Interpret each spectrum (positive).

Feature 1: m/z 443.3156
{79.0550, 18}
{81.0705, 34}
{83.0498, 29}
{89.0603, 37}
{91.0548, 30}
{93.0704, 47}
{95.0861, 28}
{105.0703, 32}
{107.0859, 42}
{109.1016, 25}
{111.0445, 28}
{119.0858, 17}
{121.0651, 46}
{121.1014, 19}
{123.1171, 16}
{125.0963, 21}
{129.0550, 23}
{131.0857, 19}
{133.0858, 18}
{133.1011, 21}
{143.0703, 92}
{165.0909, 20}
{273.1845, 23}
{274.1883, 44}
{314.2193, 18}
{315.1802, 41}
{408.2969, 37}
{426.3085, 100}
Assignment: Fragments with one fitting formula: 143.0703 C7H11O3+, 133.1011 C10H13+, 133.0858 C6H13O3+, 131.0857 C10H11+, 129.0550 C6H9O3+, 125.0963 C8H13O+, 123.1171 C9H15+, 121.1014 C9H13+, 121.0651 C8H9O+, 119.0858 C9H11+, 111.0445 C6H7O2+, 109.1016 C8H13+, 107.0859 C8H11+, 105.0703 C8H9+, 95.0861 C7H11+, 93.0704 C7H9+, 91.0548 C7H7+, 89.0603 C4H9O2+, 83.0498 C5H7O+, 81.0705 C6H9+. Commonly read as 133.0858 (polyethylene glycol unit), 91.0548 (benzyl or tropylium), 89.0603 (polyethylene glycol unit), though other structures fit. Retention time: 12.4 min.

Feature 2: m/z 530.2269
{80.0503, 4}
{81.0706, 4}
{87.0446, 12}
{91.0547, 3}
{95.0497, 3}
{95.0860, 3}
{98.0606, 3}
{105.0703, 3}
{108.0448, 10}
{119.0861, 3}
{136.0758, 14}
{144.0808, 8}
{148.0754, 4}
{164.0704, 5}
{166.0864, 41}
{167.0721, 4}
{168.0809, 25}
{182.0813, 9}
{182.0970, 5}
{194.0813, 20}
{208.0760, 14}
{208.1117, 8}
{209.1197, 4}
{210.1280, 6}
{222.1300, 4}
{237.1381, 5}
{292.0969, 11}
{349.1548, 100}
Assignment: Fragments with one fitting formula: 144.0808 C10H10N+, 136.0758 C8H10NO+, 108.0448 C6H6NO+, 87.0446 C4H7O2+. Retention time: 12.4 min.

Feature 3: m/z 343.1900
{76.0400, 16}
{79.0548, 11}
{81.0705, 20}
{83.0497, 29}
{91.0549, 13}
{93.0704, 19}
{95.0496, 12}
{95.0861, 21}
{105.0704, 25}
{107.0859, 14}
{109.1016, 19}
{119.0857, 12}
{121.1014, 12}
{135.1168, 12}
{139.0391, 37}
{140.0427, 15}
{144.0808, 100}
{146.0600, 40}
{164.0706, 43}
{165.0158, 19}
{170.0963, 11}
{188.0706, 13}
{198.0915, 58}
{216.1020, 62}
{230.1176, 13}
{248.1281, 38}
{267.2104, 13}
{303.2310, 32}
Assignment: Best ion formula, uncertain: C21H27O4+. Some main peaks are unassigned, so the spectrum may be mixed. Retention time: 12.5 min.

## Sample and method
Organism listed for the study: Streptomyces
Mass spectrometer: Q Exactive
Study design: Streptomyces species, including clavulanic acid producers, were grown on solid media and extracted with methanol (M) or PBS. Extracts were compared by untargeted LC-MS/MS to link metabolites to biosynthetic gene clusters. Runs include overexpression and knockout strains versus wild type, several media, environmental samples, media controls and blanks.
This injection: genotype: wild type; extract: methanol
Data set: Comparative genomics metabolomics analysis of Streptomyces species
